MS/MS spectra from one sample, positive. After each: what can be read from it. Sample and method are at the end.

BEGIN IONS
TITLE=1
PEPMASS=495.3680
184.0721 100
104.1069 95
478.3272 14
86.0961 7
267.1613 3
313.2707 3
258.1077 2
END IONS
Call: Low-mass fragments fit 104.1069 C5H14NO+, 86.0961 C5H12N+.

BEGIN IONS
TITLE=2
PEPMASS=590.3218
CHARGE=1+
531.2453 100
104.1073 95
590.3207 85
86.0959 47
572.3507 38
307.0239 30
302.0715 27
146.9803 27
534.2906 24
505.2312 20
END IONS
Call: Probably LPC 22:6, C30H50NO7P, as [M+Na]+.
Peak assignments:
- 590.3207 precursor
- 531.2453 C27H41NaO7P+
- 505.2312 C25H39NaO7P+
- 104.1073 C5H14NO+
- 86.0959 C5H12N+

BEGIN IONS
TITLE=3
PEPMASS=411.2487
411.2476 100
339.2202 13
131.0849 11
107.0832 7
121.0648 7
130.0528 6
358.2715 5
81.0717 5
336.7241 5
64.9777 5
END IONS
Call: Low-mass fragments fit 131.0849 C10H11+.

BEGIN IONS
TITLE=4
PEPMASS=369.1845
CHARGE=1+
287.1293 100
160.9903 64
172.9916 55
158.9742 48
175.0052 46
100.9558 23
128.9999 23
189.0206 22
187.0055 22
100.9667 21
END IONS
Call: Tentative formulas, best first: C18H29N2O4S+ (80% of fragment height).

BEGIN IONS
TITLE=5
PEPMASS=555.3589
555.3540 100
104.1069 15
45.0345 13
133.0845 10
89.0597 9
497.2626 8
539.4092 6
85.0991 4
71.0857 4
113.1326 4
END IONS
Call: Low-mass fragments fit 113.1326 C8H17+, 104.1069 C5H14NO+, 89.0597 C4H9O2+, 71.0857 C5H11+, 45.0345 C2H5O+.

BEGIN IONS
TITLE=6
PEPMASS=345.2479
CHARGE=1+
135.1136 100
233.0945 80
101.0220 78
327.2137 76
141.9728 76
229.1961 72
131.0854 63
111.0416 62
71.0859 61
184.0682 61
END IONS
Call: Low-mass fragments fit 131.0854 C10H11+, 71.0859 C5H11+.

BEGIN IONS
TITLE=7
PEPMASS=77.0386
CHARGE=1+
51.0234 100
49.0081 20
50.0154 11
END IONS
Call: Best ion formula, uncertain: C6H5+.
Peak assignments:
- 51.0234 C4H3+
- 50.0154 C4H2+•
- 49.0081 C4H+

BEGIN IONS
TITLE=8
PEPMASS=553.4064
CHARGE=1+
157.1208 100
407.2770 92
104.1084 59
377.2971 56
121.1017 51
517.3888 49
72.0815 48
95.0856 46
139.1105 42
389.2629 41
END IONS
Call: Low-mass fragments fit 121.1017 C9H13+, 95.0856 C7H11+, 72.0815 C4H10N+.

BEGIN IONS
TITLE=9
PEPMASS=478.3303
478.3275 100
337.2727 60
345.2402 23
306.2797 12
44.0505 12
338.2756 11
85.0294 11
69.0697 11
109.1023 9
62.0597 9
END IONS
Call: Best ion formula, uncertain: C24H49NO6P+. The call may need more than this one scan.
Possible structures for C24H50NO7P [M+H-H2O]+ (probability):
- CCCCCCCCCCCCCCCCCC(=O)OCC(O)COP(=O)(O)OCCNC (14%)
- other (86%)
Peak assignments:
- 478.3275 precursor
- 345.2402 C22H33O3+
- 337.2727 C21H37O3+
- 306.2797 C20H36NO+
- 85.0294 C4H5O2+
- 69.0697 C5H9+
- 62.0597 C2H8NO+
- 44.0505 C2H6N+

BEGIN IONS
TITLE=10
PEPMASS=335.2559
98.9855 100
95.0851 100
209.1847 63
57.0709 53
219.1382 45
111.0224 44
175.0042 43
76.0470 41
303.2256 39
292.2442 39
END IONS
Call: Low-mass fragments fit 95.0851 C7H11+, 57.0709 C4H9+.

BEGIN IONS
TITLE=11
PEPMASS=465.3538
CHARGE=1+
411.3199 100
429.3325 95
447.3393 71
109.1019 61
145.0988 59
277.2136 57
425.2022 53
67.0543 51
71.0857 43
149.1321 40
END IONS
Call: Tentative formulas, best first: C23H49N2O7+ (68% of fragment height). If right, neutral C23H48N2O7, [M+H]+. Assuming C23H49N2O7+: fragment formulas: 447.3393 C23H47N2O6+, 429.3325 C23H45N2O5+, 411.3199 C23H43N2O4+, 277.2136 C13H29N2O4+, 149.1321 C11H17+, 109.1019 C8H13+, 71.0857 C5H11+, 67.0543 C5H7+. Precursor loses 2 H2O to 429.3325, 3 H2O to 411.3199.

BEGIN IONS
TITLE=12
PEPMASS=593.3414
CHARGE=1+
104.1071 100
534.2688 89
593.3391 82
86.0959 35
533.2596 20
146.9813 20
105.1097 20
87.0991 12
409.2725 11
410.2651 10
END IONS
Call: Precursor loses C3H9N to 534.2688. Low-mass fragments fit 104.1071 C5H14NO+, 86.0959 C5H12N+.

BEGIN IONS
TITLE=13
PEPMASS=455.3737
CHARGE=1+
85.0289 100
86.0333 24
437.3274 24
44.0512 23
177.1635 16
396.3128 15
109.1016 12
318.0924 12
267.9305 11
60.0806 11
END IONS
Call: Low-mass fragments fit 109.1016 C8H13+, 85.0289 C4H5O2+, 60.0806 C3H10N+.

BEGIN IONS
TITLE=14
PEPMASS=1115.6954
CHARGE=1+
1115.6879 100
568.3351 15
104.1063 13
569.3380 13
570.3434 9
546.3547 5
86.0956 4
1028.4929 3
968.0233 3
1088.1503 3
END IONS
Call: Low-mass fragments fit 104.1063 C5H14NO+, 86.0956 C5H12N+.

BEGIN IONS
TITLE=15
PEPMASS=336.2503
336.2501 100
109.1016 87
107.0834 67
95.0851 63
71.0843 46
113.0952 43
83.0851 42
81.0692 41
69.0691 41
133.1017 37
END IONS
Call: Low-mass fragments fit 133.1017 C10H13+, 109.1016 C8H13+, 95.0851 C7H11+, 83.0851 C6H11+, 81.0692 C6H9+, 71.0843 C5H11+, 69.0691 C5H9+.

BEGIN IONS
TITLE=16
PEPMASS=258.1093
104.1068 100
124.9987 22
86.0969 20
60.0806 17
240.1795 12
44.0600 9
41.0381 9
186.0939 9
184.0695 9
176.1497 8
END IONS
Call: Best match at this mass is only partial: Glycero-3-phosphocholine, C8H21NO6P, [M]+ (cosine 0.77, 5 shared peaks). Tentative formulas, best first: C8H21NO6P+ (42% of fragment height); C10H16N3O5+ (51% of fragment height). Low-mass fragments fit 104.1068 C5H14NO+, 86.0969 C5H12N+, 60.0806 C3H10N+, 41.0381 C3H5+.

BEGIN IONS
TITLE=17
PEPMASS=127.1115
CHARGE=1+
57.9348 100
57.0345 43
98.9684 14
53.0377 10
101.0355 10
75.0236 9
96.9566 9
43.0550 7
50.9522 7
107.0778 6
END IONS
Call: C8H15O+; most likely C8H14O as [M+H]+. No structure assigned. Much of the strong signal is not assigned to this ion.

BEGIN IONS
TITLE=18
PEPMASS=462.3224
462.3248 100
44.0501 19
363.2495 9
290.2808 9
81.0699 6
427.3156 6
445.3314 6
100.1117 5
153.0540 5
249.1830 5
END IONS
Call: Low-mass fragments fit 100.1117 C6H14N+, 81.0699 C6H9+, 44.0501 C2H6N+.

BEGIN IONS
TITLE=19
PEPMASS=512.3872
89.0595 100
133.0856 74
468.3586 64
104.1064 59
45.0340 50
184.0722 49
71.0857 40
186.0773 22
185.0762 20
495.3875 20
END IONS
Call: Low-mass fragments fit 104.1064 C5H14NO+, 89.0595 C4H9O2+, 71.0857 C5H11+, 45.0340 C2H5O+.

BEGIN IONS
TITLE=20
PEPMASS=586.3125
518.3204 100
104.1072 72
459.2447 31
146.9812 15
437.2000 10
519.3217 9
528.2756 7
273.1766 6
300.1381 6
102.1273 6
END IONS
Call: Low-mass fragments fit 104.1072 C5H14NO+, 102.1273 C6H16N+.

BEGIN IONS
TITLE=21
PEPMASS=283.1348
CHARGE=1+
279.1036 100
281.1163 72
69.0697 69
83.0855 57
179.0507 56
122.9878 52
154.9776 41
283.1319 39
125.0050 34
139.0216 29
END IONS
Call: Low-mass fragments fit 83.0855 C6H11+, 69.0697 C5H9+.

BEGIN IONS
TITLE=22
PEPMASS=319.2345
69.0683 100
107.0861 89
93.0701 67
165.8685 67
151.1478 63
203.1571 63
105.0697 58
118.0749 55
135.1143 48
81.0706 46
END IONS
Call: Low-mass fragments fit 151.1478 C11H19+, 107.0861 C8H11+, 105.0697 C8H9+, 93.0701 C7H9+, 81.0706 C6H9+.

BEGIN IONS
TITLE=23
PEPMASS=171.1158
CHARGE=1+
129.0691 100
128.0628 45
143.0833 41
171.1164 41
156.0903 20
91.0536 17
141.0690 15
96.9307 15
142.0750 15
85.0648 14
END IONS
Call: Best ion formula, uncertain: C13H15+. The call may need more than this one scan.
Peak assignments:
- 171.1164 precursor
- 141.0690 C11H9+
- 129.0691 C10H9+
- 128.0628 C10H8+•
- 91.0536 C7H7+

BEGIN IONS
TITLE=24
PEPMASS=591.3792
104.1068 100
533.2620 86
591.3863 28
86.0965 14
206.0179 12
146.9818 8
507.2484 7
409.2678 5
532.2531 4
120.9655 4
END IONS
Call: Low-mass fragments fit 104.1068 C5H14NO+, 86.0965 C5H12N+.

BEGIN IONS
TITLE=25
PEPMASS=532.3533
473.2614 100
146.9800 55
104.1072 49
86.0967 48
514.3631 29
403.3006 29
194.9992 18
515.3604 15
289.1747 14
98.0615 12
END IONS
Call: Low-mass fragments fit 104.1072 C5H14NO+, 86.0967 C5H12N+.

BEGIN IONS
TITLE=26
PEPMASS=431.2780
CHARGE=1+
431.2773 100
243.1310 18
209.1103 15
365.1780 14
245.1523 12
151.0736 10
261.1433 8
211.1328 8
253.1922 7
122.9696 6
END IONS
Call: No annotation.

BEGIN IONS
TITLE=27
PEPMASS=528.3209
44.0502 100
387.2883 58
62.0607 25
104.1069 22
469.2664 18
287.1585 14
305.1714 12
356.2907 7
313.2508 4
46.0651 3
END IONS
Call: Low-mass fragments fit 104.1069 C5H14NO+, 62.0607 C2H8NO+, 44.0502 C2H6N+.

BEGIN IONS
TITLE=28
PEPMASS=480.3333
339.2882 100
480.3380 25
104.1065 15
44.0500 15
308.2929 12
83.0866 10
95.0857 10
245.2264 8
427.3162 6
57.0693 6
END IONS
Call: Low-mass fragments fit 104.1065 C5H14NO+, 95.0857 C7H11+, 83.0866 C6H11+, 57.0693 C4H9+, 44.0500 C2H6N+.

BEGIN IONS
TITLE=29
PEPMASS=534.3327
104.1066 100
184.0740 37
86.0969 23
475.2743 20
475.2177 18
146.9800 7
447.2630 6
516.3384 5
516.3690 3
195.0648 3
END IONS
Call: Tentative formulas, best first: C32H44N3O4+ (58% of fragment height). Low-mass fragments fit 104.1066 C5H14NO+, 86.0969 C5H12N+.

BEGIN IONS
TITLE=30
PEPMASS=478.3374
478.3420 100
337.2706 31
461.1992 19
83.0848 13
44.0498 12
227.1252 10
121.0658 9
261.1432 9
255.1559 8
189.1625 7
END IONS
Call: Low-mass fragments fit 121.0658 C8H9O+, 83.0848 C6H11+, 44.0498 C2H6N+.

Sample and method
Sample origin: Homo sapiens
Acquired on: 6545 Q-TOF LC/MS
Study: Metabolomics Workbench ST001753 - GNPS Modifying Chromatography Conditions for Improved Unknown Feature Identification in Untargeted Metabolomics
